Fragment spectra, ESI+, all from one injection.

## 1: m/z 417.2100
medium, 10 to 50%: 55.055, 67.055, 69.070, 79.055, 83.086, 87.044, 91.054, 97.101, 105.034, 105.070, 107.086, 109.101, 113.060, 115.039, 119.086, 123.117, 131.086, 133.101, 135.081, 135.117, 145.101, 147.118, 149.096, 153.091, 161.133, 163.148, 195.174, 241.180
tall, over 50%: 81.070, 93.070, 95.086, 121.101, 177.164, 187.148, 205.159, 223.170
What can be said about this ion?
Tentative composition C20H33O9+. Retention 3.8 min.
Peaks: m/z 55.055 C4H7+ | m/z 67.055 C5H7+ | m/z 69.070 C5H9+ | m/z 79.055 C6H7+ | m/z 81.070 C6H9+ | m/z 83.086 C6H11+ | m/z 87.044 C4H7O2+ | m/z 91.054 C7H7+ | m/z 93.070 C7H9+ | m/z 95.086 C7H11+ | m/z 97.101 C7H13+ | m/z 105.034 C7H5O+ | m/z 105.070 C8H9+ | m/z 107.086 C8H11+ | m/z 109.101 C8H13+ | m/z 113.060 C6H9O2+ | m/z 115.039 C5H7O3+ | m/z 119.086 C9H11+ | m/z 121.101 C9H13+ | m/z 123.117 C9H15+ | m/z 131.086 C10H11+ | m/z 133.101 C10H13+ | m/z 135.081 C9H11O+ | m/z 135.117 C10H15+ | m/z 145.101 C11H13+ | m/z 147.118 C11H15+ | m/z 149.096 C10H13O+ | m/z 153.091 C9H13O2+ | m/z 161.133 C12H17+ | m/z 163.148 C12H19+ | m/z 177.164 C13H21+ | m/z 187.148 C14H19+ | m/z 195.174 C13H23O+ | m/z 205.159 C14H21O+ | m/z 223.170 C14H23O2+ | m/z 241.180 C14H25O3+

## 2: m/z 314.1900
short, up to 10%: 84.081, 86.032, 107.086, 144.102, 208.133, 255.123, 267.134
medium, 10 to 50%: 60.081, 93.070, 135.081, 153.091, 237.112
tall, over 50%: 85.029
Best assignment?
Small ions: 107.086 C8H11+, 93.070 C7H9+, 85.029 C4H5O2+, 84.081 C5H10N+, 60.081 C3H10N+. Ranked ion formulas (unconfirmed): C15H28N3O2S+ (78% of fragment height). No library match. Retention 1.7 min.

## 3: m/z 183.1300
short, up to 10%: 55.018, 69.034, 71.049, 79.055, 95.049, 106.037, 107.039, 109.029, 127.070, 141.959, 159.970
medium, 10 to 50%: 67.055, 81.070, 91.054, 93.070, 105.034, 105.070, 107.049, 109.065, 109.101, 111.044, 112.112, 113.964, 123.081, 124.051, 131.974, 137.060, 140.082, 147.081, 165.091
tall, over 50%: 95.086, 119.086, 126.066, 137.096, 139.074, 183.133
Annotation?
No formula scored well. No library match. Retention 2.3 min.

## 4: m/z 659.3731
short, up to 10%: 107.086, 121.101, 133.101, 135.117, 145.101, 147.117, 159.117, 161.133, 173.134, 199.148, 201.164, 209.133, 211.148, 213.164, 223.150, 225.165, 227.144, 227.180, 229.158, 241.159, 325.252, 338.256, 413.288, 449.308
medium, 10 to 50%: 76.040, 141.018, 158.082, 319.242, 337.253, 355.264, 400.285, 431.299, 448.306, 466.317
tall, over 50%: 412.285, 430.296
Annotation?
Tentatively CC(CCC(=O)NCC(=O)O)C1CCC2C3C(O)CC4CC(OC5OC(C(=O)O)C(O)C(O)C5O)CCC4(C)C3CC(O)C12C or a related isomer (C32H51NO12, [M+NH4]+). Class: Steroids and steroid derivatives. Retention 3.5 min.
Candidates for C32H51NO12 [M+NH4]+, with the chance of each: CC(CCC(=O)NCC(=O)O)C1CCC2C3CCC4CC(OC5OC(C(=O)O)C(O)C(O)C5O)CC(O)C4(C)C3CC(O)C12C, p=0.05 | CC(CCC(=O)NCC(=O)O)C1CCC2C3C(O)CC4CC(OC5OC(C(=O)O)C(O)C(O)C5O)CCC4(C)C3CC(O)C12C, p=0.04 | CC(CCC(=O)NCC(=O)O)C1CCC2C3C(OC4OC(C(=O)O)C(O)C(O)C4O)C(O)C4CC(O)CCC4(C)C3CCC12C (in silico), p=0.03 | none of these, p=0.88
Peaks: m/z 76.040 C2H6NO2+ | m/z 107.086 C8H11+ | m/z 133.101 C10H13+ | m/z 141.018 C6H5O4+ | m/z 145.101 C11H13+ | m/z 147.117 C11H15+ | m/z 158.082 C7H12NO3+ | m/z 159.117 C12H15+ | m/z 201.164 C15H21+ | m/z 209.133 C16H17+ | m/z 213.164 C16H21+ | m/z 227.180 C17H23+ | m/z 319.242 C24H31+ | m/z 337.253 C24H33O+ | m/z 355.264 C24H35O2+ | m/z 400.285 C25H38NO3+ | m/z 430.296 C26H40NO4+ | m/z 448.306 C26H42NO5+ | m/z 466.317 C26H44NO6+

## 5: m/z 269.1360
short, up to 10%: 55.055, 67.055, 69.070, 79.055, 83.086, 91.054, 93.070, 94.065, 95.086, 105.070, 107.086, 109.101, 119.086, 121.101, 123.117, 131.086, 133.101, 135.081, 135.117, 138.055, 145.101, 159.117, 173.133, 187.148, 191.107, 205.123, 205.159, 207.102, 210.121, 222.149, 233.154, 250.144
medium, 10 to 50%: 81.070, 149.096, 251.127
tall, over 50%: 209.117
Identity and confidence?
Tentative composition C12H22NaO5+. Retention 3.8 min.
Peaks: m/z 67.055 C5H7+ | m/z 69.070 C5H9+ | m/z 81.070 C6H9+ | m/z 93.070 C7H9+ | m/z 95.086 C7H11+ | m/z 105.070 C8H9+ | m/z 107.086 C8H11+ | m/z 109.101 C8H13+ | m/z 121.101 C9H13+ | m/z 123.117 C9H15+ | m/z 131.086 C10H11+ | m/z 133.101 C10H13+ | m/z 135.117 C10H15+ | m/z 145.101 C11H13+ | m/z 149.096 C10H13O+ | m/z 191.107 C12H15O2+ (loss of H7NaO3) | m/z 209.117 C12H17O3+ (loss of H5NaO2) | m/z 251.127 C12H20NaO4+ (loss of H2O)

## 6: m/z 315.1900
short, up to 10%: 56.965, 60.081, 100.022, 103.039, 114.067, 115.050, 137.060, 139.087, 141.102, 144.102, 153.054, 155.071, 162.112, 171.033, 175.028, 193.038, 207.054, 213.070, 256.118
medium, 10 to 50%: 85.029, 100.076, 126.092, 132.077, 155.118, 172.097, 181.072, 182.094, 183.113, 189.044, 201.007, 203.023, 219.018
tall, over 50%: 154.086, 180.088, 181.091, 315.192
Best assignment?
Small ions: 155.118 C8H15N2O+, 155.071 C8H11O3+, 144.102 C7H14NO2+, 126.092 C7H12NO+, 115.050 C4H7N2O2+, 103.039 C4H7O3+, 85.029 C4H5O2+, 60.081 C3H10N+. No formula scored well. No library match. Retention 0.7 min.

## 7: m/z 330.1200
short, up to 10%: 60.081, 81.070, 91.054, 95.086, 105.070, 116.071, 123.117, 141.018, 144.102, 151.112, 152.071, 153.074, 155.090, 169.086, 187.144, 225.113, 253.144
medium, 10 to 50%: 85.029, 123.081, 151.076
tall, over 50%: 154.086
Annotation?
C14H20NO8+; most likely C14H19NO8 as [M+H]+. No structure assigned. Retention 2.0 min.
Peaks: m/z 60.081 C3H10N+ | m/z 85.029 C4H5O2+ | m/z 91.054 C7H7+ | m/z 123.081 C8H11O+ | m/z 123.117 C9H15+ | m/z 151.076 C9H11O2+ | m/z 152.071 C8H10NO2+ | m/z 154.086 C8H12NO2+ | m/z 169.086 C9H13O3+

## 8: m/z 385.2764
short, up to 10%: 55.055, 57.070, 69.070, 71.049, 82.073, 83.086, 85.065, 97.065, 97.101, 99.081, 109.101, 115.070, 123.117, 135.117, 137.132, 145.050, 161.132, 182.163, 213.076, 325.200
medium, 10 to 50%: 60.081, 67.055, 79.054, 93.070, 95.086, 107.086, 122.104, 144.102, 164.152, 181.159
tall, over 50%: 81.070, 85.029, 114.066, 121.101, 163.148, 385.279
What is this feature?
Small ions: 163.148 C12H19+, 135.117 C10H15+, 121.101 C9H13+, 109.101 C8H13+, 107.086 C8H11+, 97.101 C7H13+, 95.086 C7H11+, 93.070 C7H9+, 85.029 C4H5O2+, 83.086 C6H11+, 81.070 C6H9+, 79.054 C6H7+, 71.049 C4H7O+, 69.070 C5H9+, 67.055 C5H7+, 60.081 C3H10N+. No formula scored well. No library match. Retention 4.2 min.

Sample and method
Organism or sample type: Homo sapiens
Instrument: Q Exactive
Material: urine
Clinical group: healthy
Method: C18 positive ESI, Q Exactive
Extract: methanol
Study: Amerindians UrbanizationGradient
Keywords: feces, urine, skin, urban
MassIVE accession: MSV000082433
